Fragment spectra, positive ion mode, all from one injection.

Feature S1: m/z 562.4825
strong (>30%): 544.4709 [C35H62NO3+ (loss of H2O)] 562.4822 [precursor]
medium (5-30%): 137.1308 191.1783 [C14H23+] 338.2712 526.4642 545.4780 [C35H63NO3+•]
weak (<5%): 103.0428 109.1009 [C8H13+] 121.1013 [C9H13+] 146.1081 149.1376 159.1166 [C12H15+] 161.1379 175.1443 176.1318 177.1639 [C13H21+] 205.1566 219.2087 231.2067 320.2593 [C20H34NO2+] 339.2671 403.3556 [C27H47O2+] 461.4297 479.7215 527.4509 528.4733 546.4911
Which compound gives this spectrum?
Ion formula probably C35H64NO4+. Retention time: 456 s.
Possible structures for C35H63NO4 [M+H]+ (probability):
35-aminobacteriohopane-31,32,33,34-tetrol, CC(CC(O)C(O)C(O)C(O)CN)C1CCC2(C)C1CCC1(C)C2CCC2C3(C)CCCC(C)(C)C3CCC21C, p=14%
not listed, p=86%

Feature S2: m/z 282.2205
strong (>30%): 134.0959 [C9H12N+] 282.2208 [precursor]
medium (5-30%): 106.9354 135.1016 150.9566 174.8562 189.8737 190.8714 192.8727 208.8824 210.1260 210.8871 211.1370 215.8848 220.8676 226.8963 228.8943 233.8963 236.8794 251.9128 256.8876 279.9100
weak (<5%): 147.0929 172.8431 204.8636 210.1770 227.8882 246.9256
Identity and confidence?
Ion formula probably C20H28N+. Retention time: 490 s.
Possible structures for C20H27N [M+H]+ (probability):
DBDPA, CC(C)(C)c1ccc(Nc2ccc(C(C)(C)C)cc2)cc1, p=41%
N-phenyl-4-(2,4,4-trimethylpentan-2-yl)aniline, CC(C)(C)CC(C)(C)c1ccc(Nc2ccccc2)cc1, p=14%
not listed, p=45%

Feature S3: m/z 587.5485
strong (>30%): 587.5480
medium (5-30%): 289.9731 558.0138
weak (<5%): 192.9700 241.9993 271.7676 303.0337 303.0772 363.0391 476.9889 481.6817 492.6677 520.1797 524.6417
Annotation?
Ion formula probably C36H72N2NaO2+. This ion alone may not settle the call. Retention time: 536 s.

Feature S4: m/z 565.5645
strong (>30%): 282.2803 310.3094 [C20H40NO+]
medium (5-30%): 281.2971 283.2813 299.3053 [C18H39N2O+] 309.3267 [C20H41N2+] 311.3145 327.3366 [C20H43N2O+] 562.4753
weak (<5%): 123.0417 201.0265 240.8362 256.8195 266.9363 284.2849 285.2805 289.0692 295.0266 299.0637 300.3057 328.3496 344.7909 351.1706 430.7500 459.3880 461.7120 465.7805 563.4839
Which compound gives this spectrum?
[M+H]+ of C36H72N2O2; probably N-[2-(hexadecanoylamino)ethyl]octadecanamide, CCCCCCCCCCCCCCCCCC(=O)NCCNC(=O)CCCCCCCCCCCCCCC or a near isomer. Likely class: Fatty Acyls. A better scan would help confirm this. Retention time: 542 s.
Possible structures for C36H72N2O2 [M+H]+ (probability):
N-[2-(hexadecanoylamino)ethyl]octadecanamide, CCCCCCCCCCCCCCCCCC(=O)NCCNC(=O)CCCCCCCCCCCCCCC, p=73%
not listed, p=27%

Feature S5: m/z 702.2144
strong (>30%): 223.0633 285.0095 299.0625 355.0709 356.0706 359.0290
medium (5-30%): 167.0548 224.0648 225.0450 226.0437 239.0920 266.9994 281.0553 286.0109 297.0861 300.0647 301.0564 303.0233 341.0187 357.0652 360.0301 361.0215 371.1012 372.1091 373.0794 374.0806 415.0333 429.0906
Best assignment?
Likely siloxane background ion. Retention time: 558 s.

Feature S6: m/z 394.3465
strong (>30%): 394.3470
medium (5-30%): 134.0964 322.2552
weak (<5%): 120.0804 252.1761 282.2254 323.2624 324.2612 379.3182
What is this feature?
Composition C28H44N+; not identified further. A better scan would help confirm this. Retention time: 581 s.

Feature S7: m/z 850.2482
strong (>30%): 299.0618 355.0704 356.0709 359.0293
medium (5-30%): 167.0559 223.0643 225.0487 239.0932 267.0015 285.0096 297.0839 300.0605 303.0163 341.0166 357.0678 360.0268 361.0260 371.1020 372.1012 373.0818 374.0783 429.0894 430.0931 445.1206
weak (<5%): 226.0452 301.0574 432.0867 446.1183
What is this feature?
Likely siloxane background ion. Retention time: 604 s.

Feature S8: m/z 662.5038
strong (>30%): 136.0618 [C5H6N5+]
medium (5-30%): 137.0622 662.4955 [precursor]
What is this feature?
Ion formula probably C40H64N5O3+. Retention time: 617 s.

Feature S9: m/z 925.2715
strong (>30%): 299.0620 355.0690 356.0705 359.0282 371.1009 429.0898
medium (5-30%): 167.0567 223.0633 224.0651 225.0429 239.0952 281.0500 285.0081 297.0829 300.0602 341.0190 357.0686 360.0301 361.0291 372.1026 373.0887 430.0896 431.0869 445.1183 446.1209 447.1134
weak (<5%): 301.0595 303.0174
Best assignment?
Likely siloxane background ion. Retention time: 627 s.

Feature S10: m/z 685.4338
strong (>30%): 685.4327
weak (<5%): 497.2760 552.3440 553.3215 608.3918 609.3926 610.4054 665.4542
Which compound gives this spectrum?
Ion formula probably C42H63NaO4P+. This ion alone may not settle the call. Retention time: 644 s.

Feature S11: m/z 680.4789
strong (>30%): 439.2000 495.2646 [C30H40O4P+] 496.2639 551.3313 552.3314 607.3890 [C38H56O4P+ (loss of C4H11N)] 608.3974 [C38H57O4P+•]
medium (5-30%): 82.9472 132.9903 216.9214 281.1122 440.2013 609.3878 663.4500 [C42H64O4P+ (loss of NH3)] 663.4866 664.4623 [C42H65O4P+•] 665.4696
Which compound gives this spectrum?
Likely Tris(2,4-di-tert-butylphenyl)phosphate, CC(C)(C)c1ccc(OP(=O)(Oc2ccc(C(C)(C)C)cc2C(C)(C)C)Oc2ccc(C(C)(C)C)cc2C(C)(C)C)c(C(C)(C)C)c1 (C42H63O4P, [M+NH4]+). Retention time: 647 s.
Possible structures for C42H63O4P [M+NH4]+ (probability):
Tris(2,4-di-tert-butylphenyl)phosphate, CC(C)(C)c1ccc(OP(=O)(Oc2ccc(C(C)(C)C)cc2C(C)(C)C)Oc2ccc(C(C)(C)C)cc2C(C)(C)C)c(C(C)(C)C)c1, p=79%
not listed, p=21%

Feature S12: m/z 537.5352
strong (>30%): 282.2795 [C18H36NO+]
medium (5-30%): 281.2948 [C18H37N2+] 283.2826 299.3065 [C18H39N2O+]
weak (<5%): 300.3070 537.5411
Which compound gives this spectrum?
Tentatively N-[2-(hexadecanoylamino)ethyl]hexadecanamide, CCCCCCCCCCCCCCCC(=O)NCCNC(=O)CCCCCCCCCCCCCCC or a related isomer (C34H68N2O2, [M+H]+). Likely class: Fatty Acyls. Retention time: 670 s.
Possible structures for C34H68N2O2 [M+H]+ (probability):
N-[2-(hexadecanoylamino)ethyl]hexadecanamide, CCCCCCCCCCCCCCCC(=O)NCCNC(=O)CCCCCCCCCCCCCCC, p=68%
not listed, p=32%

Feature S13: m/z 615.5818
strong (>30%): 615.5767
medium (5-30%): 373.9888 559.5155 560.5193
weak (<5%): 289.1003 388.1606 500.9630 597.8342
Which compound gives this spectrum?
Likely inorganic or metal-containing ion. Retention time: 672 s.

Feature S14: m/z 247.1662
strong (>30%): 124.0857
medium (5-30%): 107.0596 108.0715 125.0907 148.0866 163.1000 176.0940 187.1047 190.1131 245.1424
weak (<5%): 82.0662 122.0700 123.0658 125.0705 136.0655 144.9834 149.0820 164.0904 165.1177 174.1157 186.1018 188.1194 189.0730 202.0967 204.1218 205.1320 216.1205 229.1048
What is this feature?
Ion formula probably C12H19N6+. Retention time: 727 s.

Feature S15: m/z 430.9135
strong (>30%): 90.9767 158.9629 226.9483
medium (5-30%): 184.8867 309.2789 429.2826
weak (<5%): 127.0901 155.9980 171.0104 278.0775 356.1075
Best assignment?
Likely salt cluster ion: C6H6O12Na7+. Retention time: 729 s.

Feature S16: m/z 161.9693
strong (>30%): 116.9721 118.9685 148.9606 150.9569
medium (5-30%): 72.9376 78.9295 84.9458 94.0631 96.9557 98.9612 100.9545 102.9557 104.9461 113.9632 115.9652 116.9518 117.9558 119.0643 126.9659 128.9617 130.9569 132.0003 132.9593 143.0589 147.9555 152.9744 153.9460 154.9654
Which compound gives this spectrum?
Likely inorganic or metal-containing ion. Retention time: 732 s.

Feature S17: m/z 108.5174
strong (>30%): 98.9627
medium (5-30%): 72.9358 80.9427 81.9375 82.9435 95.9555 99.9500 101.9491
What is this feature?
Likely inorganic or metal-containing ion. Retention time: 732 s.

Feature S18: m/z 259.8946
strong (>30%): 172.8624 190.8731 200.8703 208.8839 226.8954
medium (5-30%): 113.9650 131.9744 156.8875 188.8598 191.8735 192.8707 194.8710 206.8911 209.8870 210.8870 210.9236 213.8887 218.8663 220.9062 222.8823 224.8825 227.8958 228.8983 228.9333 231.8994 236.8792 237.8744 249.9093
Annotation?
Likely inorganic or metal-containing ion. Retention time: 734 s.

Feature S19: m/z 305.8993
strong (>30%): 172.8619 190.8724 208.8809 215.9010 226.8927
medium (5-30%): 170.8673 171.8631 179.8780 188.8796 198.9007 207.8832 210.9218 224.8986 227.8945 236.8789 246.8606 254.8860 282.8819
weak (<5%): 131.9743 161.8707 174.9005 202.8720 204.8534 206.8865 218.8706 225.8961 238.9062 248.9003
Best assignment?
Likely inorganic or metal-containing ion. Retention time: 740 s.

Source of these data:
MS platform: impact
Sample metadata: method: C18 RP-UHPLC, Bruker Maxis Impact, positive ESI; run type: blank
Dataset: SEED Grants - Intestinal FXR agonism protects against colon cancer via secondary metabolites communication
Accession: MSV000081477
